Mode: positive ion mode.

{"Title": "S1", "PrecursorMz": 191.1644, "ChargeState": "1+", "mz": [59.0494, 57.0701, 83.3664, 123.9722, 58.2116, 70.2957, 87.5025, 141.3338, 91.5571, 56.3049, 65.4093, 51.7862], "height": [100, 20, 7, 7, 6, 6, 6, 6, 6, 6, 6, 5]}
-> Likely formula C10H22O3 ([M+H]+, ion C10H23O3+). Estimated probability 0.89. Elutes at 5.7 min.
Candidates for C10H22O3 [M+H]+, with the chance of each: 1-(1-butoxypropan-2-yloxy)propan-2-ol, CCCCOCC(C)OCC(C)O, p=0.22; 1-(1-butan-2-yloxypropan-2-yloxy)propan-2-ol, CCC(C)OCC(C)OCC(C)O, p=0.03; something else, p=0.75
Peak assignments: 59.0494 C3H7O+; 57.0701 C4H9+

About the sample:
Species: Homo sapiens
Mass spectrometer: Q Exactive
Clinical group: cystic fibrosis
Project: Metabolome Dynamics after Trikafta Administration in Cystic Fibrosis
